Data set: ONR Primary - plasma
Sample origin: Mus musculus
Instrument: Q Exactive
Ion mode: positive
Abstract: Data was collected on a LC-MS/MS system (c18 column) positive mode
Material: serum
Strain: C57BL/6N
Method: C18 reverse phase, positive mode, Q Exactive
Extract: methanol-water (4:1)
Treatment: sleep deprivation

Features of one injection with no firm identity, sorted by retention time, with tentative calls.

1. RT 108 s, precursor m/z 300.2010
89.0598 → 999 = C4H9O2+
133.0861 → 519 = C6H13O3+ (C6H17NO4 lost)
86.0967 → 361
283.1747 → 247 = C12H27O7+ (NH3 lost)
84.0444 → 203
84.0808 → 197
236.0227 → 112
210.0431 → 111
130.0502 → 101
177.1122 → 66
88.0397 → 60
93.0699 → 59 = C7H9+
91.0543 → 57 = C7H7+
254.0348 → 56
130.0866 → 55
192.0331 → 44
72.0809 → 40
125.9537 → 40
129.1019 → 40
-> Best ion formula, uncertain: C12H30NO7+. Confidence 0.66.

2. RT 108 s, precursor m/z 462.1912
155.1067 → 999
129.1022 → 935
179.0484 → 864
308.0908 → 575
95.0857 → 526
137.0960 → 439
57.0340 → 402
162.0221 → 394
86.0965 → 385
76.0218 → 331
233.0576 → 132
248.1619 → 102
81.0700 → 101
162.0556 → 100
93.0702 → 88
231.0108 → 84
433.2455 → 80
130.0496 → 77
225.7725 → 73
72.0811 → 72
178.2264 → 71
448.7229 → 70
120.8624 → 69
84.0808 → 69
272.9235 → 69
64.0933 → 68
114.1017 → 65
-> Fragments with one fitting formula: 155.1067 C9H15O2+, 137.0960 C9H13O+, 130.0496 C5H8NO3+, 129.1022 C6H13N2O+, 95.0857 C7H11+, 93.0702 C7H9+, 86.0965 C5H12N+, 84.0808 C5H10N+, 81.0700 C6H9+, 72.0811 C4H10N+, 57.0340 C3H5O+. Formula candidates: C19H32N3O8S+ 0.21. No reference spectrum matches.

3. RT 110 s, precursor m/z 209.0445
153.0183 → 999 = C7H5O4+ (C3H4O lost)
209.0445 → 931 = C10H9O5+ (precursor)
162.0551 → 620
84.9599 → 486
181.0495 → 330 = C9H9O4+ (CO lost)
171.0290 → 180 = C7H7O5+ (C3H2 lost)
143.9968 → 142
163.0584 → 139
125.9864 → 116
149.0600 → 106
149.0238 → 85 = C8H5O3+ (C2H4O2 lost)
149.0963 → 82
102.9702 → 67
105.0334 → 67 = C7H5O+ (C3H4O4 lost)
124.9686 → 56
167.0341 → 55 = C8H7O4+ (C2H2O lost)
121.0647 → 51 = C8H9O+ (C2O4 lost)
153.0546 → 51 = C8H9O3+ (C2O2 lost)
147.0439 → 48 = C9H7O2+ (CH2O3 lost)
163.1119 → 47
107.0854 → 46
55.0183 → 46 = C3H3O+ (C7H6O4 lost)
95.0490 → 46 = C6H7O+ (C4H2O4 lost)
109.0648 → 44 = C7H9O+ (C3O4 lost)
186.9198 → 43
-> Best ion formula, uncertain: C10H9O5+. Confidence 0.53.
